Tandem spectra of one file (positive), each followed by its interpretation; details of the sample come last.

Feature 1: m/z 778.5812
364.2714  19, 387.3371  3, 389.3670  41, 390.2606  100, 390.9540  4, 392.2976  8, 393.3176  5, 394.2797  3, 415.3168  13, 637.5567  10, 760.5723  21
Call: C45H81NO7P+; most likely C45H80NO7P as [M+H]+. No structure assigned. Likely class: Glycerophospholipids. This scan alone may not settle the call. Estimated probability 0.88. RT 65.8 min.

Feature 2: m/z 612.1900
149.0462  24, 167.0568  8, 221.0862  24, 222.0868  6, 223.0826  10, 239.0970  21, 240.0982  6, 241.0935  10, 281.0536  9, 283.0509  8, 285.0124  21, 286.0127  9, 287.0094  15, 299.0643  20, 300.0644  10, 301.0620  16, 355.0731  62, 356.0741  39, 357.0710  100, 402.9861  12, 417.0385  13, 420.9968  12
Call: Likely siloxane background ion. This scan alone may not settle the call. Estimated probability 0.93. RT 65.9 min.

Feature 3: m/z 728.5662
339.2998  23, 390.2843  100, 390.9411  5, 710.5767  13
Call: C41H79NO7P+; most likely C41H78NO7P as [M+H]+. No structure assigned. Likely class: Glycerophospholipids. Estimated probability 0.90. RT 66.0 min.

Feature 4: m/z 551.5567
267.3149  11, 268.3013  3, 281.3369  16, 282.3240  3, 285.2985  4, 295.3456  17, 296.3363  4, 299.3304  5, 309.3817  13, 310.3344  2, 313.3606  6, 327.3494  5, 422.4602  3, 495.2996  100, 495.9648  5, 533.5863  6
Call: The ion is C35H71N2O2+. This scan alone may not settle the call. Much of the strong signal is not assigned to this ion. RT 66.0 min.

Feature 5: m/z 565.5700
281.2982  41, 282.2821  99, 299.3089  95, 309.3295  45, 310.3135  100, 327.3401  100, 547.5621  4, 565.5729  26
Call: Assigned ions: 327.3401 C20H43N2O+, 310.3135 C20H40NO+, 309.3295 C20H41N2+, 299.3089 C18H39N2O+, 282.2821 C18H36NO+, 281.2982 C18H37N2+. Likely N-[2-(hexadecanoylamino)ethyl]octadecanamide, CCCCCCCCCCCCCCCCCC(=O)NCCNC(=O)CCCCCCCCCCCCCCC or a close isomer (C36H72N2O2, [M+H]+). Likely class: Fatty Acyls. Estimated probability 0.73. RT 66.4 min.
Structure candidates for C36H72N2O2 [M+H]+, most likely first: N-[2-(hexadecanoylamino)ethyl]octadecanamide, CCCCCCCCCCCCCCCCCC(=O)NCCNC(=O)CCCCCCCCCCCCCCC, p=0.73; not listed, p=0.27

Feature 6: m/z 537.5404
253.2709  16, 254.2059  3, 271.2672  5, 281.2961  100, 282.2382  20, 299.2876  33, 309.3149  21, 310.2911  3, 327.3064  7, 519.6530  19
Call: Ion formula probably C34H69N2O2+. RT 66.4 min.

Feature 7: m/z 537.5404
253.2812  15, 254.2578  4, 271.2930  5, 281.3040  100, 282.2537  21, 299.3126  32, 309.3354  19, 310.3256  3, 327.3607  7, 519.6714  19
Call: Ion formula probably C34H69N2O2+. Much of the strong signal is not assigned to this ion. RT 66.4 min.

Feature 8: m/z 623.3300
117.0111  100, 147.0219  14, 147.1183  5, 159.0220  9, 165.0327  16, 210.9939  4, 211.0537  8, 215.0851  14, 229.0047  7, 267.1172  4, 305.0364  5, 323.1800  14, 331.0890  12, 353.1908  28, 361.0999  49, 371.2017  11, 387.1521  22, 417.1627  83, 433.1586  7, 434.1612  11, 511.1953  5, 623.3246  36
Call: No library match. Candidate ion formulas, none certain: C33H53O7P2+, score 0.14. Small ions: 147.1183 C11H15+. RT 66.6 min.

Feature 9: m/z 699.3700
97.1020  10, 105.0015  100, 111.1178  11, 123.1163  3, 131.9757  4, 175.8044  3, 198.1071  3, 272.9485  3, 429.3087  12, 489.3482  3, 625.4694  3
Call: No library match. Formula: undetermined. Small ions: 111.1178 C8H15+, 97.1020 C7H13+. RT 66.6 min.

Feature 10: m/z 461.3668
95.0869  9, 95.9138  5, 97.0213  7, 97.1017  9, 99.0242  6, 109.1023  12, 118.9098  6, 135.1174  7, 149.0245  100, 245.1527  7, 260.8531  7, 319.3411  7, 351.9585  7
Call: Assigned ions: 149.0245 C8H5O3+, 109.1023 C8H13+, 97.1017 C7H13+, 95.0869 C7H11+. Ion formula probably C29H49O4+. Likely class: Benzene and substituted derivatives. Estimated probability 0.82. RT 66.6 min.
Structure candidates for C29H48O4 [M+H]+, most likely first: 2-henicosoxycarbonylbenzoic acid, CCCCCCCCCCCCCCCCCCCCCOC(=O)c1ccccc1C(=O)O, p=0.10; 1-O-decyl 2-O-undecyl benzene-1,2-dicarboxylate, CCCCCCCCCCCOC(=O)c1ccccc1C(=O)OCCCCCCCCCC, p=0.07; not listed, p=0.83

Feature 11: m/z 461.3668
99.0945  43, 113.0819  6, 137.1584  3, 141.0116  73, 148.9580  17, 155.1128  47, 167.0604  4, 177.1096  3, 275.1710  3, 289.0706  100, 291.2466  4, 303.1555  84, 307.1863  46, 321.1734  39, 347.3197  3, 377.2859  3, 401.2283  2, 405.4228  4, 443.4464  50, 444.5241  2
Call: Ion formula probably C29H49O4+. This scan alone may not settle the call. Much of the strong signal is not assigned to this ion. RT 66.6 min.

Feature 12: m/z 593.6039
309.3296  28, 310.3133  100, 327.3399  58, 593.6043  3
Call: Fragments: 327.3399 C20H43N2O+, 310.3133 C20H40NO+, 309.3296 C20H41N2+. Likely CCCCCCCCCCCCCCCCCC(=O)NCCNC(=O)CCCCCCCCCCCCCCCCC or a close isomer (C38H76N2O2, [M+H]+). Likely class: Fatty Acyls. Estimated probability 0.75. RT 66.7 min.
Structure candidates for C38H76N2O2 [M+H]+, most likely first: CCCCCCCCCCCCCCCCCC(=O)NCCNC(=O)CCCCCCCCCCCCCCCCC, p=0.75; not listed, p=0.25

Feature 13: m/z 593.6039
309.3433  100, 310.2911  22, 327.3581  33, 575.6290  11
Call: Ion formula probably C38H77N2O2+. Much of the strong signal is not assigned to this ion. RT 66.7 min.

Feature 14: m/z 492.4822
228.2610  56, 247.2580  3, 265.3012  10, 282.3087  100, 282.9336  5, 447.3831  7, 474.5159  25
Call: The ion is C32H62NO2+. This scan alone may not settle the call. Much of the strong signal is not assigned to this ion. RT 66.8 min.

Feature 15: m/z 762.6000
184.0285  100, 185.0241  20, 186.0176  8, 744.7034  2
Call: Ion formula probably C42H83NO8P+. The selected precursor is its M+2 isotope peak. RT 66.8 min.

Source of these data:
Species: Mus musculus
Acquired on: LTQ Orbitrap Velos
Preparation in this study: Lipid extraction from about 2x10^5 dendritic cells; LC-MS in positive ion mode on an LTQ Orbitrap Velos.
Material: dendritic cells
Time: 12 h
Method: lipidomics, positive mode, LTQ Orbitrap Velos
Treatment: mock inoculum
Dataset: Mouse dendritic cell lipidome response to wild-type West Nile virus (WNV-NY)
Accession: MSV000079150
